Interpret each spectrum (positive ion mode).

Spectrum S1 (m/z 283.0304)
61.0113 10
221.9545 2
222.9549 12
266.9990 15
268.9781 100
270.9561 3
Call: Likely inorganic or metal-containing ion. Elutes at 69 s.

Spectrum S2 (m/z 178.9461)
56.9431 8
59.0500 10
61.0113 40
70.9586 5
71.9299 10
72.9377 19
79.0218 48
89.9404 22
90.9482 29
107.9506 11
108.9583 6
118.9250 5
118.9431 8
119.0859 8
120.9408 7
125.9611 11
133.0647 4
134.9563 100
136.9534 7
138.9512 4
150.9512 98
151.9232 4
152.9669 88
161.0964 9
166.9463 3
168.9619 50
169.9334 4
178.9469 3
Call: Likely inorganic or metal-containing ion. Elutes at 70 s.

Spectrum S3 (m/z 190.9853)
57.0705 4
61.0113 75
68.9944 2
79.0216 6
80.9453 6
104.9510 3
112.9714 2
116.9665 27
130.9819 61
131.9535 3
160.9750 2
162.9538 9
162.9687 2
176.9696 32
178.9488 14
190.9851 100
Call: Likely inorganic or metal-containing ion. Elutes at 71 s.

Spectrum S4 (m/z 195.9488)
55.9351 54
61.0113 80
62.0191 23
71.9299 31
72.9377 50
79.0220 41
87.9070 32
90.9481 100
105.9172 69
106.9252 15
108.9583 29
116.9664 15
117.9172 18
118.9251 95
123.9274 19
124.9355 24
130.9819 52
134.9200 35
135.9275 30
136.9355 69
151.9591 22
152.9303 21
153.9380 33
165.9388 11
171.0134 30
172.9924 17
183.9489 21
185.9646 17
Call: Likely inorganic or metal-containing ion. Elutes at 72 s.

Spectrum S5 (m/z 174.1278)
50.9840 2
56.9429 2
57.0706 13 C4H9+ (loss of C8H7N)
73.9693 2
78.9796 2
89.9640 10
100.9290 2
106.0647 2 C7H8N+ (loss of C5H8)
107.9743 2
114.0551 2
117.9588 7
118.0656 8 C8H8N+ (loss of C4H8)
130.0649 5 C9H8N+ (loss of C3H8)
132.0809 23 C9H10N+ (loss of C3H6)
135.9689 5
144.0814 2 C10H10N+ (loss of C2H6)
145.0882 5 C10H11N+•
146.0600 6
146.0961 2 C10H12N+ (loss of C2H4)
158.0967 2 C11H12N+ (loss of CH4)
159.1041 7 C11H13N+•
174.1277 100 precursor
Call: [M+H]+ of C12H15N; best candidate, uncertain: 2,2,4-Trimethyl-1,2-dihydroquinoline, CC1=CC(C)(C)Nc2ccccc21. Elutes at 72 s.
Chance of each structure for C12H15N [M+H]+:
2,2,4-Trimethyl-1,2-dihydroquinoline, CC1=CC(C)(C)Nc2ccccc21 (0.59)
3-tert-butyl-1H-indole, CC(C)(C)c1c[nH]c2ccccc12 (0.06)
2-tert-butyl-3H-indole, CC(C)(C)C1=Nc2ccccc2C1 (0.04)
other (0.31)

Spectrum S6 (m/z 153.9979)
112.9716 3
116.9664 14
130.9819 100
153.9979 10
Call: Likely inorganic or metal-containing ion. Elutes at 77 s.

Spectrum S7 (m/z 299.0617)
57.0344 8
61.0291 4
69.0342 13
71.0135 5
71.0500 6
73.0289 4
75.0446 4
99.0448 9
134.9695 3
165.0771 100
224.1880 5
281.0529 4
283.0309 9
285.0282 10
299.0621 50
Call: Ranked ion formulas (unconfirmed): C10H11N4O7+ (score 0.21, explains 50%). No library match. Elutes at 77 s.

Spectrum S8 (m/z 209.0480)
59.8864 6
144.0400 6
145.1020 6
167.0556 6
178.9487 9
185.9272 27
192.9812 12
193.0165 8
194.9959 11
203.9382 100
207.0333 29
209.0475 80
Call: Likely inorganic or metal-containing ion. This scan alone may not settle the call. Elutes at 80 s.

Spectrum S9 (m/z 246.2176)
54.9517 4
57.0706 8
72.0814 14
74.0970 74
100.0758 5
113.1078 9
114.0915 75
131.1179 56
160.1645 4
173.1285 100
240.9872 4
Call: Ranked ion formulas (unconfirmed): C12H28N3O2+ (score 0.79, explains 83%). The first would be C12H27N3O2 as [M+H]+. Under C12H28N3O2+: fragments: 173.1285 C8H17N2O2+, 131.1179 C6H15N2O+, 114.0915 C6H12NO+, 113.1078 C6H13N2+, 100.0758 C5H10NO+, 74.0970 C4H12N+, 72.0814 C4H10N+, 57.0706 C4H9+. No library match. Elutes at 80 s.

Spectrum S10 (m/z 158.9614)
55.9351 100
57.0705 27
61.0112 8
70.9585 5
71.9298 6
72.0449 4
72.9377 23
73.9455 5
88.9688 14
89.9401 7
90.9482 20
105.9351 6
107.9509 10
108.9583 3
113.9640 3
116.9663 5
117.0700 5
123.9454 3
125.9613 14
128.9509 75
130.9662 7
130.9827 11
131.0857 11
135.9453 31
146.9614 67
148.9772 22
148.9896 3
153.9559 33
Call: Likely inorganic or metal-containing ion. Elutes at 83 s.

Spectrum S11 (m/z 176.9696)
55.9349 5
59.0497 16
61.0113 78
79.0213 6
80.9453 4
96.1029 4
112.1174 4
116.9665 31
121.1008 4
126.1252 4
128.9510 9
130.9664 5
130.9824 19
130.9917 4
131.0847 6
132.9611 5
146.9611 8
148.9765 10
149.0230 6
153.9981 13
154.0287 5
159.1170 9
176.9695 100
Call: Likely inorganic or metal-containing ion. Elutes at 83 s.

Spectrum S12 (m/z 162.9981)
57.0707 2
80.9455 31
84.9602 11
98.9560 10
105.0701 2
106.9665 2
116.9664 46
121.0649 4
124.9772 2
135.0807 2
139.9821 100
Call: Likely inorganic or metal-containing ion. Elutes at 83 s.

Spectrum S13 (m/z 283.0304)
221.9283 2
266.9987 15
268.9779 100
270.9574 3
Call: Likely inorganic or metal-containing ion. Elutes at 97 s.

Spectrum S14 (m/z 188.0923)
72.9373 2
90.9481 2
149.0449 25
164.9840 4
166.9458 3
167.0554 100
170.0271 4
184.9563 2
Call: Likely siloxane background ion. Elutes at 101 s.

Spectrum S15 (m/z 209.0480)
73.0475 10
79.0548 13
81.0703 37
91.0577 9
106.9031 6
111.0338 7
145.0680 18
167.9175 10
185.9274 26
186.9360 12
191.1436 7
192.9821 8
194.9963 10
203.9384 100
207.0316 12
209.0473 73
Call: Likely inorganic or metal-containing ion. This scan alone may not settle the call. Elutes at 103 s.

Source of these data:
Organism or sample type: Nodularia sphaerocarpa PCC 7804
Mass spectrometer: Q Exactive HF
Preparation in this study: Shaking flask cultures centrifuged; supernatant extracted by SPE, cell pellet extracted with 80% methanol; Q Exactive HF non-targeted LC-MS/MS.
Material: culture supernatant
Setting: shaking flask culture
Extract: solid phase extraction
Project: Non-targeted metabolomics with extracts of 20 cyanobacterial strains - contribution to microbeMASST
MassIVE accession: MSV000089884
